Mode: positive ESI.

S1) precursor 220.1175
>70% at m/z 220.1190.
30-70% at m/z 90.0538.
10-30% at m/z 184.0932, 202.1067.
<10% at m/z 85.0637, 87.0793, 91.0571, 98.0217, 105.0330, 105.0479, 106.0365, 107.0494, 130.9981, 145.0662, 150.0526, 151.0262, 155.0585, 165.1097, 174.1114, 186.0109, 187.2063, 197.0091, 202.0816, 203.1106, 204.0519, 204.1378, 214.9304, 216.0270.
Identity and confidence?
Mass differences fit H2O to 202.1067, CH2O2 to 174.1114. Tentatively pantothenic acid, CC(C)(CO)C(O)C(=O)NCCC(=O)O (C9H17NO5, [M+H]+). tR 37 s.

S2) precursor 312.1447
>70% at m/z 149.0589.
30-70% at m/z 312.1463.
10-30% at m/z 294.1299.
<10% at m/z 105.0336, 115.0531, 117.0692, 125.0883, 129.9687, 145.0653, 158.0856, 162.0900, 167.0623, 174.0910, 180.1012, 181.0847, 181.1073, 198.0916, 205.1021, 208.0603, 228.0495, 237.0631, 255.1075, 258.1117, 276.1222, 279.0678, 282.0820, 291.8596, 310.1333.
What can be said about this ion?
Tentative composition C15H22NO6+. tR 39 s.

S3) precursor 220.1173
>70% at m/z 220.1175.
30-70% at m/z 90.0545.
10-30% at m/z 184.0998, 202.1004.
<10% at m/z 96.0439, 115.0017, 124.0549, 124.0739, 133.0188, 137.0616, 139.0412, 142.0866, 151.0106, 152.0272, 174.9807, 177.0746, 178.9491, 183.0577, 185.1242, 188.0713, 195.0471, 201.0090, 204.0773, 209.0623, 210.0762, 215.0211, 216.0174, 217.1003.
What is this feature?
Main product ions: 142.0866 C7H12NO2+, 90.0545 C3H8NO2+. Tentatively pantothenic acid, CC(C)(CO)C(O)C(=O)NCCC(=O)O (C9H17NO5, [M+H]+). tR 36 s.

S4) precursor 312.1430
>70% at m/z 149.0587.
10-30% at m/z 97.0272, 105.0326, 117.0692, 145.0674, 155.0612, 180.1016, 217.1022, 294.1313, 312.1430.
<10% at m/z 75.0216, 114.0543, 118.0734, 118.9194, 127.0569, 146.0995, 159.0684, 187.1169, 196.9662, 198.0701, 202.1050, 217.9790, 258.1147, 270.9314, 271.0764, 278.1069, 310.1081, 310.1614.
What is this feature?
Mass differences fit H2O to 294.1313, C5H8O4 to 180.1016. Fragments with one fitting formula: 117.0692 C9H9+, 114.0543 C5H8NO2+. Candidate ion formulas, none certain: C15H22NO6+ (42% of fragment height). Top candidate: [M+H]+ of C15H21NO6. tR 37 s.

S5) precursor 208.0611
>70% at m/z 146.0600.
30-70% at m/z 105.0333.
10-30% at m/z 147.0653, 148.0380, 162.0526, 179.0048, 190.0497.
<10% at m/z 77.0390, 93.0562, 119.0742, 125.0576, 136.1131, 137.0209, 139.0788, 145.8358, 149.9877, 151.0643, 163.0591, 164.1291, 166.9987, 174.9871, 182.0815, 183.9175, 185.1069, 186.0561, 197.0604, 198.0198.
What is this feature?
Mass differences fit H2O to 190.0497. Main product ions: 190.0497 C10H8NO3+, 148.0380 C8H6NO2+, 146.0600 C9H8NO+, 105.0333 C7H5O+, 77.0390 C6H5+. Tentative composition C10H10NO4+. tR 41 s.
Candidates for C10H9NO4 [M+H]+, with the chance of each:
- 0.11 1-hydroxy-2-methyl-3-oxoisoindole-1-carboxylic acid, CN1C(=O)c2ccccc2C1(O)C(=O)O
- 0.89 not listed

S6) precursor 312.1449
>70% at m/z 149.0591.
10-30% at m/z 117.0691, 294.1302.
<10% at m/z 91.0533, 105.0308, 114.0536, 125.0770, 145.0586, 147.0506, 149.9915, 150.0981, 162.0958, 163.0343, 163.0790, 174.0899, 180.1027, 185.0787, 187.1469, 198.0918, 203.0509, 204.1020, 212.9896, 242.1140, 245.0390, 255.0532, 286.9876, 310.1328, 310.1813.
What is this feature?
Fragments with one fitting formula: 117.0691 C9H9+. tR 38 s.

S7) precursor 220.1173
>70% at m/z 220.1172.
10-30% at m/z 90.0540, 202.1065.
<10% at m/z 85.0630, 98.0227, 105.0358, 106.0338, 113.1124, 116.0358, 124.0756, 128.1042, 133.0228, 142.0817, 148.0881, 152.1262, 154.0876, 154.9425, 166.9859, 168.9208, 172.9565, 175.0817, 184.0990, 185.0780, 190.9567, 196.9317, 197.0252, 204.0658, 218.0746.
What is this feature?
Mass differences fit H2O to 202.1065. Tentatively pantothenic acid, CC(C)(CO)C(O)C(=O)NCCC(=O)O (C9H17NO5, [M+H]+). tR 35 s.

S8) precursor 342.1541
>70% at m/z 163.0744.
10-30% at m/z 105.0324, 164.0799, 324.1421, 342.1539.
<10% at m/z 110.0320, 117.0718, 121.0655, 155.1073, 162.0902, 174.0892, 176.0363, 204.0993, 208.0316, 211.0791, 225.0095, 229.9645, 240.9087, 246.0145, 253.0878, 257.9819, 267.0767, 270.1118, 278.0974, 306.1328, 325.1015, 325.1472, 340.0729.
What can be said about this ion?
Mass differences fit H2O to 324.1421. Candidate ion formulas, none certain: C16H24NO7+ (51% of fragment height). Top candidate: [M+H]+ of C16H23NO7. tR 39 s.

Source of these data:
Source: Homo sapiens
Mass spectrometer: maXis
This injection: material: feces
Project: Danone fermentation study
MassIVE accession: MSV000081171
